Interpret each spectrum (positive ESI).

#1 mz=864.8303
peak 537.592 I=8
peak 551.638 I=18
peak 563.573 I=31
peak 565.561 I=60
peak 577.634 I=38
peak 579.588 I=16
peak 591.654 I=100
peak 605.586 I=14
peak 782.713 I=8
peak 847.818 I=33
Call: Ion formula probably C55H110NO5+. Eluted at 4341 s.

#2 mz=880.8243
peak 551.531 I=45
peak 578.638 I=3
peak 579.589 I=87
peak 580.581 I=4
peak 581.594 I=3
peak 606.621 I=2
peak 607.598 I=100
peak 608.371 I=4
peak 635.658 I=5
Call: Composition C55H110NO6+; not identified further. Class: Glycerolipids. A better scan would help confirm this. Confidence 0.98. Eluted at 4371 s.
Peak formulas, by exact mass: 607.598 C40H79O3+

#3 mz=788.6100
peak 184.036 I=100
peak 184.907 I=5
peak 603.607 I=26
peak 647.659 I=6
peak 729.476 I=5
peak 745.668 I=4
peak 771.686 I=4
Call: Tentatively the lipid PC 36:1 (C44H86NO8P, [M+H]+). A better scan would help confirm this. Confidence 0.65. Eluted at 4311 s.
Peak formulas, by exact mass: 184.036 C4H11NO5P+

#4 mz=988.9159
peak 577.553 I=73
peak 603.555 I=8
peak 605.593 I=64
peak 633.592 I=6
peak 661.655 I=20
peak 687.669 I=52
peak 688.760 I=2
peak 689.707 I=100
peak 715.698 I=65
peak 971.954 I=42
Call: Ion formula probably C63H122NO6+. A better scan would help confirm this. Eluted at 4407 s.

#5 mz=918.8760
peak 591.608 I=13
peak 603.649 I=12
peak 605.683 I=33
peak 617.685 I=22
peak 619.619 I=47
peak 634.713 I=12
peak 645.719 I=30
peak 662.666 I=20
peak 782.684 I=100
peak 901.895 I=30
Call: Ion formula probably C59H116NO5+. A better scan would help confirm this. Eluted at 4387 s.

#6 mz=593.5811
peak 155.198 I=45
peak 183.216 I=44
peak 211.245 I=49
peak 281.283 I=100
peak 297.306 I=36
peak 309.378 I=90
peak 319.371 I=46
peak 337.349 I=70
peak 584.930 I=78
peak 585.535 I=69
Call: Ion formula probably C39H77O3+. Much of the strong signal is not assigned to this ion. Eluted at 4424 s.

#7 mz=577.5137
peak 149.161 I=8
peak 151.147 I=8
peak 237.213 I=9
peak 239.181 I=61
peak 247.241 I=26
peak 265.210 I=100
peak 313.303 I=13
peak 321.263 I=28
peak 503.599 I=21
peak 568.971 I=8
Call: Ion formula probably C37H69O4+. Eluted at 4422 s.

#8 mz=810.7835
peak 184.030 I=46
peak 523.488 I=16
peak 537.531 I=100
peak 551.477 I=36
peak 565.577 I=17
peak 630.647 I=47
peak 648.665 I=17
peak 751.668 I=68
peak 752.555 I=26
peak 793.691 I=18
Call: Ion formula probably C51H104NO5+. A better scan would help confirm this. Eluted at 4309 s.

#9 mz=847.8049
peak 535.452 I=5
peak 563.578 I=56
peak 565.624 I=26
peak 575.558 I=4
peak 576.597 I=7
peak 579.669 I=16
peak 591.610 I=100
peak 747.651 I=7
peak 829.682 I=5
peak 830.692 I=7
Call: Ion formula probably C55H107O5+. A better scan would help confirm this. Eluted at 4363 s.

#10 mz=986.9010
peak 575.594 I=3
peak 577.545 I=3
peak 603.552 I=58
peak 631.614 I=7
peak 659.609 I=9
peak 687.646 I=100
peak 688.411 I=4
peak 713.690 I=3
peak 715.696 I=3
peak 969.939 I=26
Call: Ion formula probably C63H120NO6+. Eluted at 4336 s.
Peak formulas, by exact mass: 603.552 C36H75O6+; 687.646 C42H87O6+

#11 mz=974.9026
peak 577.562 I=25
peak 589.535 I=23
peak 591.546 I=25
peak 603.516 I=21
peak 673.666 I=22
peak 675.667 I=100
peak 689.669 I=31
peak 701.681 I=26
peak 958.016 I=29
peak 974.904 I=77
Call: Ion formula probably C62H120NO6+. Eluted at 4393 s.

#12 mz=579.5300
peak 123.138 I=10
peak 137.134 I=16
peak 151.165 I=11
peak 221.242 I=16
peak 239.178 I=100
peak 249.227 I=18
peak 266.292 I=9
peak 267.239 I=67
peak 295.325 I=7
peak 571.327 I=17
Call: Composition C37H71O4+; not identified further. A better scan would help confirm this. Eluted at 4405 s.

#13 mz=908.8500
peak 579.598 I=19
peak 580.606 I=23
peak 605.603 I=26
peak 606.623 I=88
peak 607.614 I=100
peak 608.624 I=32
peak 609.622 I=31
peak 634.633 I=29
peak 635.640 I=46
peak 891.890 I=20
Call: Ion formula probably C57H112NO6+. What was isolated is the M+2 isotope of that ion. Eluted at 4302 s.

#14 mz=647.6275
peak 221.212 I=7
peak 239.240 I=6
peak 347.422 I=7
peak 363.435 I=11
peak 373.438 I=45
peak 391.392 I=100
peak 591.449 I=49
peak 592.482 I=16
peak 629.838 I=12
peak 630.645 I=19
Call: Ion formula probably C43H83O3+. Eluted at 4426 s.

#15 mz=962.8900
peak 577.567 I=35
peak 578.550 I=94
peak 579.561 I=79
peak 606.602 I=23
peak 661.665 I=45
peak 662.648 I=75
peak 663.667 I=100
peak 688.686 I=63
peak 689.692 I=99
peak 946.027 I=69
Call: Ion formula probably C61H118NO6+. What was isolated is the M+2 isotope of that ion. Eluted at 4346 s.

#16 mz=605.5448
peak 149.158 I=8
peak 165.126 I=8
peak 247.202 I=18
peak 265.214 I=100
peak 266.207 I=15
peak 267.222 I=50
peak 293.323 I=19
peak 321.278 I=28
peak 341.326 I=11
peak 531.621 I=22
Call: Ion formula probably C39H73O4+. Eluted at 4337 s.

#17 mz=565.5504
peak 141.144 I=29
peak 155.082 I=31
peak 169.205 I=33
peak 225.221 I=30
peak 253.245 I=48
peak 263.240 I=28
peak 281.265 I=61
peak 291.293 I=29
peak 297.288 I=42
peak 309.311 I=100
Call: Ion formula probably C37H73O3+. Much of the strong signal is not assigned to this ion. Eluted at 4428 s.

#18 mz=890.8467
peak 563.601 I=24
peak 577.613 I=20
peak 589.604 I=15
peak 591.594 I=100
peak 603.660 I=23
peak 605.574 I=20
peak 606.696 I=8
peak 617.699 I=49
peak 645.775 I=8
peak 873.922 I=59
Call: Ion formula probably C57H112NO5+. A better scan would help confirm this. Eluted at 4321 s.

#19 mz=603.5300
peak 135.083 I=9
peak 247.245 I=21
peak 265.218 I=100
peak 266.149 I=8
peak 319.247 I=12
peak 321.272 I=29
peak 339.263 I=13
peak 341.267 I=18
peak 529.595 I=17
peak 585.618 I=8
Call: Composition C39H71O4+; not identified further. A better scan would help confirm this. Eluted at 4312 s.

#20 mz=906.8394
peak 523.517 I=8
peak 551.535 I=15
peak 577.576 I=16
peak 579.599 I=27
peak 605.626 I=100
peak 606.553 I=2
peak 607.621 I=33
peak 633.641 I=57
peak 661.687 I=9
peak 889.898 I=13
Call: Composition C57H112NO6+; not identified further. A better scan would help confirm this. Eluted at 4297 s.

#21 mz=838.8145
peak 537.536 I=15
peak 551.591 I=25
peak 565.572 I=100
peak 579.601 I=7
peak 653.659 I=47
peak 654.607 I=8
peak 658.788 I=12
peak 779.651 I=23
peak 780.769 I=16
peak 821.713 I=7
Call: Ion formula probably C53H108NO5+. A better scan would help confirm this. Eluted at 4400 s.

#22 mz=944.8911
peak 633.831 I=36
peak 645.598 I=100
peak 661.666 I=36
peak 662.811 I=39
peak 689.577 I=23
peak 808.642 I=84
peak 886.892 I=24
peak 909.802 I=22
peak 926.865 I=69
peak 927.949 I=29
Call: Ion formula probably C61H118NO5+. A better scan would help confirm this. Eluted at 4380 s.

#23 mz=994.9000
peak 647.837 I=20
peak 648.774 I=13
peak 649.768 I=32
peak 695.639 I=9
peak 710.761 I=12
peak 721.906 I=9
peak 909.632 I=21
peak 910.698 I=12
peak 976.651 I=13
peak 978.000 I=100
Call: Ion formula probably C65H118NO5+. What was isolated is the M+2 isotope of that ion. Eluted at 4365 s.

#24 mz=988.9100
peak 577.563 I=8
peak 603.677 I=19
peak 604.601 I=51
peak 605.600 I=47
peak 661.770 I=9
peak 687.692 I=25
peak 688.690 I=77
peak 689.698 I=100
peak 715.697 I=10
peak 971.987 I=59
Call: Ion formula probably C63H120NO6+. What was isolated is the M+2 isotope of that ion. Confidence 0.78. Eluted at 4347 s.

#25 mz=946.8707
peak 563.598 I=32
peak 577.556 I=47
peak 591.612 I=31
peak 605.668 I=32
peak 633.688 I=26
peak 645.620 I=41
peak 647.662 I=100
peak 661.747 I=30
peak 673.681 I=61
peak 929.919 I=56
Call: Composition C60H116NO6+; not identified further. Eluted at 4317 s.

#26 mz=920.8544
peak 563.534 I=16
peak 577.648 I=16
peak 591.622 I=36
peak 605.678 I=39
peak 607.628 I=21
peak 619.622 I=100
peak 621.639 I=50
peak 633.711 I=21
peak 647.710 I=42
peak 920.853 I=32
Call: Ion formula probably C58H114NO6+. Confidence 0.58. Eluted at 4354 s.
Peak formulas, by exact mass: 563.534 C37H71O3+; 920.853 C58H114NO6+ precursor

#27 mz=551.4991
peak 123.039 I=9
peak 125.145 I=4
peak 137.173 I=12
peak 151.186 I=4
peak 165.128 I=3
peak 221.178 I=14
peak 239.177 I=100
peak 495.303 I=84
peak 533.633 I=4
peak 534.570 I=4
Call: Composition C35H67O4+; not identified further. A better scan would help confirm this. Eluted at 4295 s.

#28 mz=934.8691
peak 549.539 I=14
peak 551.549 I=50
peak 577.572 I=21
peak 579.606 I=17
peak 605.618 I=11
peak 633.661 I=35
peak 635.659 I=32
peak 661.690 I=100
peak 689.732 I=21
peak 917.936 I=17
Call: Ion formula probably C59H116NO6+. A better scan would help confirm this. Eluted at 4368 s.

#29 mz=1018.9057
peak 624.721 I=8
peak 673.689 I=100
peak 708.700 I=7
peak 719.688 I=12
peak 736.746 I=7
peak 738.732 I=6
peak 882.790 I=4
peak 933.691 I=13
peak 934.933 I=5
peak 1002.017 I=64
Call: Ion formula probably C67H120NO5+. Another ion of the same compound would help confirm this. Eluted at 4349 s.

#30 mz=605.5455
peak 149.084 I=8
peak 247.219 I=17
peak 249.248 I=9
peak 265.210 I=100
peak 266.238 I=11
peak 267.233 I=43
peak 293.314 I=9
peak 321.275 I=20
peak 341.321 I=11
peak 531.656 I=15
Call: Ion formula probably C39H73O4+. Eluted at 4402 s.

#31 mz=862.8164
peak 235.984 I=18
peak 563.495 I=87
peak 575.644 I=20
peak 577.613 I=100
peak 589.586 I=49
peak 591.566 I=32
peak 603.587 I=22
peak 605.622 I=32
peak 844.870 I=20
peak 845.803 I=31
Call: Ion formula probably C55H108NO5+. A better scan would help confirm this. Eluted at 4331 s.

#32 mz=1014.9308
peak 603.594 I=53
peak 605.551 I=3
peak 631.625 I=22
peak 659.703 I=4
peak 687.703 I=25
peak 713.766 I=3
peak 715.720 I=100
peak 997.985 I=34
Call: Ion formula probably C65H124NO6+. A better scan would help confirm this. Eluted at 4399 s.

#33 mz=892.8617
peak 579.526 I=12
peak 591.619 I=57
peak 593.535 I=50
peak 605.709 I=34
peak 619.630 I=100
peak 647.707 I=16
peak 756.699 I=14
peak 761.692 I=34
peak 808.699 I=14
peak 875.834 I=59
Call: Ion formula probably C57H114NO5+. Eluted at 4409 s.

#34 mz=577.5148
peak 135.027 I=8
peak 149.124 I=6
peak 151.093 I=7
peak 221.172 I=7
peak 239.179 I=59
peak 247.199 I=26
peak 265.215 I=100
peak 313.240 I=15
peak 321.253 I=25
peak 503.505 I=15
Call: Ion formula probably C37H69O4+. Eluted at 4360 s.

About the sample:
Organism or sample type: Homo sapiens
Mass spectrometer: LTQ Orbitrap Velos
Preparation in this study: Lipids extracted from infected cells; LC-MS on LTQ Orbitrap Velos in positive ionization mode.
Sample: method: lipidomics, positive ionization, LTQ Orbitrap Velos; strain: 2B4; time: 36 h post-infection; dose: MOI 5; treatment: icSARS-CoV infection; material: cells
Project: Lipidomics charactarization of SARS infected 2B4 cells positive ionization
